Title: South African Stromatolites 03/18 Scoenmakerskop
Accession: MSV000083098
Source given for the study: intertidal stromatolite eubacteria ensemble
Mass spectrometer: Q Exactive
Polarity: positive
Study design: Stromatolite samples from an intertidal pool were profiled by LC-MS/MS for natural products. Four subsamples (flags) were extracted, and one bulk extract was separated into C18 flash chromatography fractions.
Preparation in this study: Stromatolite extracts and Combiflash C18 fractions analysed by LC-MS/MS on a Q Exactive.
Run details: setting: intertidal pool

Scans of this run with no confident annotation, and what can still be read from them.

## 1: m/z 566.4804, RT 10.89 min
267.1593:100[C15H23O4+] 137.0598:60[C8H9O2+] 249.1487:40[C15H21O3+] 203.1426:10[C14H19O+] 107.0853:9[C8H11+] 111.0441:8[C6H7O2+] 185.1329:7[C14H17+] 517.4277:7 221.1541:7[C14H21O2+] 213.1272:6[C15H17O+]
Best ion formula, uncertain: C34H64NO5+. A better scan would help confirm this. Confidence 0.64.

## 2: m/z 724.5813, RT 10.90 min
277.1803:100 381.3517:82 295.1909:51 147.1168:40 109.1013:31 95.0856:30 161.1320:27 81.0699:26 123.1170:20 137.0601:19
Small ions: 147.1168 C11H15+, 137.0601 C8H9O2+, 123.1170 C9H15+, 109.1013 C8H13+, 95.0856 C7H11+, 81.0699 C6H9+.

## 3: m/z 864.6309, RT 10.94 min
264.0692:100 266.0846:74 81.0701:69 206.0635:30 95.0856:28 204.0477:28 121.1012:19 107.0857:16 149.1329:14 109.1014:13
Small ions: 149.1329 C11H17+, 121.1012 C9H13+, 109.1014 C8H13+, 107.0857 C8H11+, 95.0856 C7H11+, 81.0701 C6H9+.

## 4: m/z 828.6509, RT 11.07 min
197.0809:100[C10H13O4+] 81.0701:29[C6H9+] 95.0855:28[C7H11+] 121.1012:19[C9H13+] 107.0856:18[C8H11+] 109.1013:18[C8H13+] 135.1171:18[C10H15+] 93.0700:14[C7H9+] 123.1167:13[C9H15+] 149.1322:12[C11H17+]
Best ion formula, uncertain: C54H86NO5+. Confidence 0.74.

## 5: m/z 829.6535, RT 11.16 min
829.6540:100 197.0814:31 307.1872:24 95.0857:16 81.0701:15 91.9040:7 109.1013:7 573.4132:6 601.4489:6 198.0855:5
Best ion formula, uncertain: C54H86NO5+. What was isolated is the M+1 isotope of that ion. Confidence 0.63.

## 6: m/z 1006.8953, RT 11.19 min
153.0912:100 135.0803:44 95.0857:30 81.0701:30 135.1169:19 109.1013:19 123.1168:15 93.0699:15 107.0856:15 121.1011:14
Small ions: 153.0912 C9H13O2+, 135.1169 C10H15+, 135.0803 C9H11O+, 123.1168 C9H15+, 121.1011 C9H13+, 109.1013 C8H13+, 107.0856 C8H11+, 95.0857 C7H11+, 93.0699 C7H9+, 81.0701 C6H9+.

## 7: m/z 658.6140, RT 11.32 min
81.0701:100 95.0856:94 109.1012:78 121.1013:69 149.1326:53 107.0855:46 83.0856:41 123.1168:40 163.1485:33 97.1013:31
Tentative formulas, best first: C43H80NO3+, score 0.89. Under C43H80NO3+: main product ions: 163.1485 C12H19+, 149.1326 C11H17+, 123.1168 C9H15+, 121.1013 C9H13+, 109.1012 C8H13+, 107.0855 C8H11+, 97.1013 C7H13+, 95.0856 C7H11+, 83.0856 C6H11+, 81.0701 C6H9+.

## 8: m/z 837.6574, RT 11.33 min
837.6601:100[precursor] 291.1931:32[C16H28NaO3+] 583.4329:31[C35H60NaO5+] 95.0857:7[C7H11+] 81.0699:6[C6H9+] 91.9018:4 121.1019:4[C9H13+] 83.0857:3[C6H11+] 238.8331:3 109.1015:3[C8H13+]
Best ion formula, uncertain: C51H90NaO7+.

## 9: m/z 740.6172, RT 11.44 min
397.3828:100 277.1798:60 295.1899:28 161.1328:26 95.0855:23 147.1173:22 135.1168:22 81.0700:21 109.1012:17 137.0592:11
Small ions: 161.1328 C12H17+, 147.1173 C11H15+, 135.1168 C10H15+, 109.1012 C8H13+, 95.0855 C7H11+, 81.0700 C6H9+. Tentative formulas, best first: C47H82NO5+, score 0.21; C40H87NO8P+, score 0.11.

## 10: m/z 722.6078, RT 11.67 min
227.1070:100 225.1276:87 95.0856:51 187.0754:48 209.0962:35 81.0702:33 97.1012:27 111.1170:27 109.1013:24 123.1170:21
Tentative formulas, best first: C47H80NO4+, score 0.53. The first would be C47H76O4 as [M+NH4]+. Under C47H80NO4+: fragment formulas: 227.1070 C15H15O2+, 225.1276 C16H17O+, 209.0962 C15H13O+, 187.0754 C12H11O2+, 123.1170 C9H15+, 111.1170 C8H15+, 109.1013 C8H13+, 97.1012 C7H13+, 95.0856 C7H11+, 81.0702 C6H9+.

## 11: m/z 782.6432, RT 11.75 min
151.0756:100[C9H11O2+] 95.0856:61[C7H11+] 81.0702:51[C6H9+] 109.1014:43[C8H13+] 121.1014:43[C9H13+] 107.0857:34[C8H11+] 149.1328:33[C11H17+] 93.0701:31[C7H9+] 135.1169:26[C10H15+] 133.1010:22[C10H13+]
Best ion formula, uncertain: C53H84NO3+. Confidence 0.61.
Ranked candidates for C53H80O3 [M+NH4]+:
- CC(C)=CCCC(C)=CCCC(C)=CCCC(C)=CCCC(C)=CCCC(C)=CCCC(C)=CCCC(C)=CC(O)CC(C)=CCC1=CC(=O)C(C)=C(C)C1=O, p=0.11
- not listed, p=0.89

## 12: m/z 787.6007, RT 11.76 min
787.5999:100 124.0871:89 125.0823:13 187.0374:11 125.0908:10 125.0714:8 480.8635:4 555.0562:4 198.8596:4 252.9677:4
Small ions: 125.0823 C5H9N4+, 125.0714 C6H9N2O+, 124.0871 C6H10N3+.

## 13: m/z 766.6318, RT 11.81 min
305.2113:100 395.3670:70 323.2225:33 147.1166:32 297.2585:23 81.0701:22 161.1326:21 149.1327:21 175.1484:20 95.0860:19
Small ions: 161.1326 C12H17+, 149.1327 C11H17+, 147.1166 C11H15+, 95.0860 C7H11+, 81.0701 C6H9+.

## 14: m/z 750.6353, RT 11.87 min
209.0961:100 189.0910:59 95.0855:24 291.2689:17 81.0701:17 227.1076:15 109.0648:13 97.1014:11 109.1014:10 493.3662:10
Small ions: 109.1014 C8H13+, 109.0648 C7H9O+, 97.1014 C7H13+, 95.0855 C7H11+, 81.0701 C6H9+.

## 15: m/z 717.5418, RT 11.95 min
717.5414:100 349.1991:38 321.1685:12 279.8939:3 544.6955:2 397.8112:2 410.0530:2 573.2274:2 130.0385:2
Tentative formulas, best first: C38H79NaO8P+, score 0.12.
